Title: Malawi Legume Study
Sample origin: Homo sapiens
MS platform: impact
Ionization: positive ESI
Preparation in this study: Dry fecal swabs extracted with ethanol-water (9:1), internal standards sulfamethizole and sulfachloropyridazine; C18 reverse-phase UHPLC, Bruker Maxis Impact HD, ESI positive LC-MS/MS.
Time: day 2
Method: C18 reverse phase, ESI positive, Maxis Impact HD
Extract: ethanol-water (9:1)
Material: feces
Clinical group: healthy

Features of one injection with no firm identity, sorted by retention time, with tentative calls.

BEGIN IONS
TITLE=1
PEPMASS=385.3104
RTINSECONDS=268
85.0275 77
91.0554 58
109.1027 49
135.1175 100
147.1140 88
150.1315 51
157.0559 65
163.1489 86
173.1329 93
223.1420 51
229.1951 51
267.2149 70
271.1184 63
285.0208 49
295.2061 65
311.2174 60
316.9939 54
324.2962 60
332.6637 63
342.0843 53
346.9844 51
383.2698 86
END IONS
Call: Ion formula probably C26H41O2+.

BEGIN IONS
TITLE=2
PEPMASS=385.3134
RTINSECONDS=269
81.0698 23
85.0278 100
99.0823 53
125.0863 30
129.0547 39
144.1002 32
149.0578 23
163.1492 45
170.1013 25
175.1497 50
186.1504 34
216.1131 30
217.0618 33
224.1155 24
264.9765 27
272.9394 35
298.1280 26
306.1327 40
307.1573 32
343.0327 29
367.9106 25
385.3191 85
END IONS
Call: Ion formula probably C26H41O2+. A better scan would help confirm this.

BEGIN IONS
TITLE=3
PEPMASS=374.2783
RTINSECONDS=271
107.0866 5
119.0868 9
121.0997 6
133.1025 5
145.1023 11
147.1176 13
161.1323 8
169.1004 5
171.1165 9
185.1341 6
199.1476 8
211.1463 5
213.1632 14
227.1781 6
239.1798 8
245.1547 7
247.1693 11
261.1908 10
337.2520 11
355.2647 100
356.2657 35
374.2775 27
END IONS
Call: By mass alone: 171.1165 C13H15+, 161.1323 C12H17+, 147.1176 C11H15+, 107.0866 C8H11+.

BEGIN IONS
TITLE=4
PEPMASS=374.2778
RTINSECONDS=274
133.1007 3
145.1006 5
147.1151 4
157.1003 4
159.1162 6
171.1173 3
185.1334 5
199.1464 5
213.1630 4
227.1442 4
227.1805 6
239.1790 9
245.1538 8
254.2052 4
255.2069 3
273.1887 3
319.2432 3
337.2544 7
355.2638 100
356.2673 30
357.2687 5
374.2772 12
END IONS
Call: Ranked ion formulas (unconfirmed): C22H36N3O2+ (81% of fragment height). If right, neutral C22H35N3O2, [M+H]+. If C22H36N3O2+: peaks explained: 245.1538 C16H21O2+, 239.1790 C18H23+, 227.1805 C17H23+, 213.1630 C16H21+, 199.1464 C15H19+, 185.1334 C14H17+, 159.1162 C12H15+, 145.1006 C11H13+.

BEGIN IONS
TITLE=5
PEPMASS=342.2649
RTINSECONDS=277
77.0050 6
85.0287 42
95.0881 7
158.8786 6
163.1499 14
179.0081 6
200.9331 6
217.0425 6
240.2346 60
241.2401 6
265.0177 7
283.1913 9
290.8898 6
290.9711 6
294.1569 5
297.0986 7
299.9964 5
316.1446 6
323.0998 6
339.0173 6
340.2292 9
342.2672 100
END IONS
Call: Precursor loses C3H9N to 283.1913. By mass alone: 85.0287 C4H5O2+.

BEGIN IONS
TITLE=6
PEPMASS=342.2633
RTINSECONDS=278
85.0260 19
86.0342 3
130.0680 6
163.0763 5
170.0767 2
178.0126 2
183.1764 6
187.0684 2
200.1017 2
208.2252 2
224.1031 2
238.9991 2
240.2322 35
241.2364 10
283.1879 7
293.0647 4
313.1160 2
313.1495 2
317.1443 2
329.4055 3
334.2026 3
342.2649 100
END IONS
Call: The ion is C19H36NO4+. A better scan would help confirm this.
Assigned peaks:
- 163.0763 C10H11O2+
- 240.2322 C15H30NO+
- 283.1879 C16H27O4+
- 342.2649 C19H36NO4+ precursor

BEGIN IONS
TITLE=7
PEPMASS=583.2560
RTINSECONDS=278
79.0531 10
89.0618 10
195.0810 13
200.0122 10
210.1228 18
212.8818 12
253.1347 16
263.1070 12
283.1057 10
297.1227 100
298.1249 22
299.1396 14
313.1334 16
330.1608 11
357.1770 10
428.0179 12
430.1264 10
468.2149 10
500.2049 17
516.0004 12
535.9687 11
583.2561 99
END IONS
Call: Ion C33H35N4O6+, likely [M+H]+ of C33H34N4O6; structure open.
Assigned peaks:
- 79.0531 C6H7+
- 195.0810 C14H11O+
- 210.1228 C10H16N3O2+
- 253.1347 C16H17N2O+
- 263.1070 C18H15O2+
- 297.1227 C17H17N2O3+
- 299.1396 C17H19N2O3+
- 313.1334 C21H17N2O+
- 330.1608 C21H20N3O+
- 357.1770 C15H25N4O6+
- 430.1264 C25H20NO6+
- 500.2049 C30H30NO6+
- 583.2561 C33H35N4O6+ precursor

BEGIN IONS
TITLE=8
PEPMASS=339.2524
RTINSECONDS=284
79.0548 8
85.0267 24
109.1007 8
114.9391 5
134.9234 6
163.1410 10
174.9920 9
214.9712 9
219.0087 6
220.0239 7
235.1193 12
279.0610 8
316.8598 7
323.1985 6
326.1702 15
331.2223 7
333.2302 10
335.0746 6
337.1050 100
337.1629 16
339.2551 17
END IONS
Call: Ion formula probably C18H36NaO4+. A better scan would help confirm this. Some main peaks are unassigned, so the spectrum may be mixed.

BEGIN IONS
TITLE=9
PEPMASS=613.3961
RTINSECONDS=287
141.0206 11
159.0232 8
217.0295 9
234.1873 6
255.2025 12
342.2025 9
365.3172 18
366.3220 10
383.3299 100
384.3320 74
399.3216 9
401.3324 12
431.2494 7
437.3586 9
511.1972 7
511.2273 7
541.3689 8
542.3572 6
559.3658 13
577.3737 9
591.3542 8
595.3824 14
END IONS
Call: Ion C33H57O10+, likely [M+H]+ of C33H56O10; structure open. Class: Steroids and steroid derivatives.
Assigned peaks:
- 383.3299 C27H43O+
- 437.3586 C27H49O4+
- 541.3689 C30H53O8+
- 559.3658 C33H51O7+
- 577.3737 C33H53O8+
- 595.3824 C33H55O9+
Candidates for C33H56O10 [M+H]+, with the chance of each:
- cholestane-3,7,12,25-tetrol-3-glucuronide, CC(CCCC(C)(C)O)C1CCC2C3C(O)CC4CC(OC5OC(C(=O)O)C(O)C(O)C5O)CCC4(C)C3CC(O)C12C: 23%
- CC(CO)CCCC(C)C1CCC2C3C(O)CC4CC(OC5OC(C(=O)O)C(O)C(O)C5O)CCC4(C)C3CC(O)C12C (in silico): 3%
- none of these: 74%

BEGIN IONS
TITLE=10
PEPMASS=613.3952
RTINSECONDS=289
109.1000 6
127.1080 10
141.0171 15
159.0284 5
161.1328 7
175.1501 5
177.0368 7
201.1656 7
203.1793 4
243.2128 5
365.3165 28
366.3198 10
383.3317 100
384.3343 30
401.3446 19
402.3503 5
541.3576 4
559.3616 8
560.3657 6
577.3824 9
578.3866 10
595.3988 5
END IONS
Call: Ion C33H57O10+, likely [M+H]+ of C33H56O10; structure open. A better scan would help confirm this.
Assigned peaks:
- 109.1000 C8H13+
- 141.0171 C6H5O4+
- 159.0284 C6H7O5+
- 161.1328 C12H17+
- 203.1793 C15H23+
- 383.3317 C27H43O+
- 559.3616 C33H51O7+
Candidates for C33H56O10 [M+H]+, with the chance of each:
- cholestane-3,7,12,25-tetrol-3-glucuronide, CC(CCCC(C)(C)O)C1CCC2C3C(O)CC4CC(OC5OC(C(=O)O)C(O)C(O)C5O)CCC4(C)C3CC(O)C12C: 31%
- CC(CO)CCCC(C)C1CCC2C3C(O)CC4CC(OC5OC(C(=O)O)C(O)C(O)C5O)CCC4(C)C3CC(O)C12C (in silico): 3%
- CC(C)CC(CC(C)C1CCC2C3C(O)CC4CC(O)CCC4(C)C3CC(O)C12C)OC1OC(C(=O)O)C(O)C(O)C1O: 3%
- none of these: 63%

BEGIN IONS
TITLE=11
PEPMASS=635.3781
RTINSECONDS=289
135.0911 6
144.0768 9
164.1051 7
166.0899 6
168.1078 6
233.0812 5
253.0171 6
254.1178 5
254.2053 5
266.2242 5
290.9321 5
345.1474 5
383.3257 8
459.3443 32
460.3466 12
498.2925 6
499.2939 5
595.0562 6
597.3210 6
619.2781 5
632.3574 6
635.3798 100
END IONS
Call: Ion formula probably C33H56NaO10+. A better scan would help confirm this.

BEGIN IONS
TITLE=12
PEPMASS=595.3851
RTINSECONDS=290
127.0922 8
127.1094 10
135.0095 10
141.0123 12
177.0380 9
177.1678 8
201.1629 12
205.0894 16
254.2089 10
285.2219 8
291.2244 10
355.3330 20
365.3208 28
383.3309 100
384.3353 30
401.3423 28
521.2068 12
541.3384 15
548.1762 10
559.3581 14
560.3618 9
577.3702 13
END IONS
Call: Ion formula probably C33H55O9+. Class: Steroids and steroid derivatives.
Assigned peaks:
- 177.0380 C6H9O6+
- 201.1629 C15H21+
- 285.2219 C20H29O+
- 355.3330 C26H43+
- 365.3208 C27H41+
- 383.3309 C27H43O+
- 401.3423 C27H45O2+
- 541.3384 C29H49O9+
- 559.3581 C33H51O7+
- 577.3702 C33H53O8+

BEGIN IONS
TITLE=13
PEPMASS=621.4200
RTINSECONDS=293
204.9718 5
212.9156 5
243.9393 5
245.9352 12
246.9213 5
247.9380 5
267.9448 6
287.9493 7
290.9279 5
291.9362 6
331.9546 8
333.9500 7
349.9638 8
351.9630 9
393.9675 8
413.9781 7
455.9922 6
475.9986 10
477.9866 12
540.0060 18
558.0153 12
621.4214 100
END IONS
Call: The ion is C30H62NaO11+. Another ion of the same compound would help confirm this.

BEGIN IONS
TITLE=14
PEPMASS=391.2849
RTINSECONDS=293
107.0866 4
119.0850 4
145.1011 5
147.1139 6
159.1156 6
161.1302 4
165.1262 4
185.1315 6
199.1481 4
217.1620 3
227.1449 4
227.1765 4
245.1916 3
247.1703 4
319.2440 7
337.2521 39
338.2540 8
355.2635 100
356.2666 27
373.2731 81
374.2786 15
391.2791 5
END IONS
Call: [M+H]+ of C24H38O4; best candidate, uncertain: 12-Ketolithocholic acid, CC(CCC(=O)O)C1CCC2C3CCC4CC(O)CCC4(C)C3CC(=O)C12C. Class: Steroids and steroid derivatives.
Assigned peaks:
- 119.0850 C9H11+
- 145.1011 C11H13+
- 159.1156 C12H15+
- 185.1315 C14H17+
- 199.1481 C15H19+
- 319.2440 C24H31+
- 337.2521 C24H33O+
- 355.2635 C24H35O2+
- 373.2731 C24H37O3+
- 391.2791 C24H39O4+ precursor
Candidates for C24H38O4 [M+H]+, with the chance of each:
- 12-Ketolithocholic acid, CC(CCC(=O)O)C1CCC2C3CCC4CC(O)CCC4(C)C3CC(=O)C12C: 58%
- CC(CCC(=O)O)C1CCC2C3CCC4CCCCC4(C)C3C(=O)C(O)C12C: 7%
- 3beta-Hydroxy-11-oxo-5beta-cholan-24-oic Acid, CC(CCC(=O)O)C1CCC2C3CCC4CC(O)CCC4(C)C3C(=O)CC12C: 4%
- 3a,7k-chenodeoxy-cholic-acid, CC(CCC(=O)O)C1CCC2C3C(=O)CC4CC(O)CCC4(C)C3CCC12C: 4%
- 7beta-Hydroxy-12-oxo-5beta-cholan-24-oic Acid, CC(CCC(=O)O)C1CCC2C3C(O)CC4CCCCC4(C)C3CC(=O)C12C: 4%
- none of these: 23%

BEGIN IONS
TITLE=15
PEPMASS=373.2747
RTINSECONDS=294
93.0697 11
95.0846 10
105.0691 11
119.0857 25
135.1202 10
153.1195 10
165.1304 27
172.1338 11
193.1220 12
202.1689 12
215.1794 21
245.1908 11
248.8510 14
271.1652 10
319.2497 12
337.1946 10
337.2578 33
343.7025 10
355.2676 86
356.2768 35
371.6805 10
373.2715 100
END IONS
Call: Ion formula probably C24H37O3+.

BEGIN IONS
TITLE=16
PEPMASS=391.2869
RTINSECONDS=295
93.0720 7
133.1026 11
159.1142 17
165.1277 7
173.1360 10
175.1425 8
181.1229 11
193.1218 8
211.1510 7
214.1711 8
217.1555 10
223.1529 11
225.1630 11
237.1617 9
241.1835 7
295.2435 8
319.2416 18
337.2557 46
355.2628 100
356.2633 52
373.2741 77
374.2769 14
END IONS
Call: The ion is C24H39O4+. A better scan would help confirm this.
Assigned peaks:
- 165.1277 C11H17O+
- 181.1229 C11H17O2+
- 193.1218 C12H17O2+
- 295.2435 C22H31+
- 319.2416 C24H31+
- 355.2628 C24H35O2+
- 373.2741 C24H37O3+

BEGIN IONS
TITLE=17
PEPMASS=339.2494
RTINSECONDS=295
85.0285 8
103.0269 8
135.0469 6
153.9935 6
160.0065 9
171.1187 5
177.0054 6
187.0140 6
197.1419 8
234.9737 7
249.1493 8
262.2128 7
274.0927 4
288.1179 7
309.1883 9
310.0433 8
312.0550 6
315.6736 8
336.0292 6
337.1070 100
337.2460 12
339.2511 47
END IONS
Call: Ion formula probably C18H36NaO4+. A better scan would help confirm this. Some main peaks are unassigned, so the spectrum may be mixed.

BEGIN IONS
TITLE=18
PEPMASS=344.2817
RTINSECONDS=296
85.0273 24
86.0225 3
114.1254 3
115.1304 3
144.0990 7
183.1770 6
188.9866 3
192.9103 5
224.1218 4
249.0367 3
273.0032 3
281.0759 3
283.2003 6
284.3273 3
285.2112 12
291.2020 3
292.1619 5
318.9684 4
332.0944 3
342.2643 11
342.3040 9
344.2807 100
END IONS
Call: Ion formula probably C19H38NO4+.

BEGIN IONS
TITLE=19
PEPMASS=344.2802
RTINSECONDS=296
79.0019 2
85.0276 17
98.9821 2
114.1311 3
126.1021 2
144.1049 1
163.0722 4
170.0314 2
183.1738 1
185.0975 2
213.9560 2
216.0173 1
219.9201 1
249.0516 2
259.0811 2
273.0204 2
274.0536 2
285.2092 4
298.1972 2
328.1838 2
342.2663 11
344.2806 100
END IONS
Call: Ion formula probably C19H38NO4+.

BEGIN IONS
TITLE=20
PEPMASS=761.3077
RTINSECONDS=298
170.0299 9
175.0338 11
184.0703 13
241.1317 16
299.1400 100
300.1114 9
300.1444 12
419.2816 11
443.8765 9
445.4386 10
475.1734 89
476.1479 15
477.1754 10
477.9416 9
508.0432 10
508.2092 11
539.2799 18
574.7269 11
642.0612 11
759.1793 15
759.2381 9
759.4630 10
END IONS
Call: Ion formula probably C39H45N4O12+. A better scan would help confirm this.
Assigned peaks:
- 170.0299 C3H8NO7+
- 175.0338 C5H7N2O5+
- 184.0703 C7H10N3O3+
- 241.1317 C15H17N2O+
- 299.1400 C17H19N2O3+
- 300.1114 C19H14N3O+
Candidates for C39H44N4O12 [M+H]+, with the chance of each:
- Bilirubin glucuronide, C=CC1=C(C)C(=Cc2[nH]c(Cc3[nH]c(C=C4NC(=O)C(C)=C4C=C)c(C)c3CCC(=O)O)c(CCC(=O)OC3OC(C(=O)O)C(O)C(O)C3O)c2C)NC1=O: 19%
- mono(glucosyluronic acid)bilirubin, C=CC1=C(C)C(=Cc2[nH]c(Cc3[nH]c(C=C4NC(=O)C(C)=C4C=C)c(C)c3CCC(=O)OC3OC(C(=O)O)C(O)C(O)C3O)c(CCC(=O)O)c2C)NC1=O: 11%
- C=CC1=C(C)C(=Cc2[nH]c(Cc3[nH]c(C=C4NC(=O)C(C)=C4C=C)c(C)c3CCC(=O)O)c(CCC(=O)OC3C(O)OC(C(=O)O)C(O)C3O)c2C)NC1=O: 5%
- C=CC1=C(C)C(=Cc2[nH]c(Cc3[nH]c(C=C4NC(=O)C(C)=C4C=C)c(C)c3CCC(=O)OC3C(O)C(O)OC(C(=O)O)C3O)c(CCC(=O)O)c2C)NC1=O: 3%
- none of these: 62%

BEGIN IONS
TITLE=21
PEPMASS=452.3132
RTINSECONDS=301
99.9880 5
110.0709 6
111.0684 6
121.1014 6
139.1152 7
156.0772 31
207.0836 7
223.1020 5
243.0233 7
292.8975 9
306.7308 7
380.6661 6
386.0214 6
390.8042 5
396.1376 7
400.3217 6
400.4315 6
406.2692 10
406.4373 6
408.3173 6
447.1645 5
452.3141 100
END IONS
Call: Ion formula probably C24H42N3O5+. This spectrum alone may not be enough to confirm it.

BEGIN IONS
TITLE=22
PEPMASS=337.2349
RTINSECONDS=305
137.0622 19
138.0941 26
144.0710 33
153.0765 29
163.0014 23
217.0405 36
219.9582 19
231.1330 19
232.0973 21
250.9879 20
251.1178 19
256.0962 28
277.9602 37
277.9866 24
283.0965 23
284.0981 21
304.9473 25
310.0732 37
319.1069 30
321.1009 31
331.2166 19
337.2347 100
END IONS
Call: Ion formula probably C20H33O4+. A better scan would help confirm this.
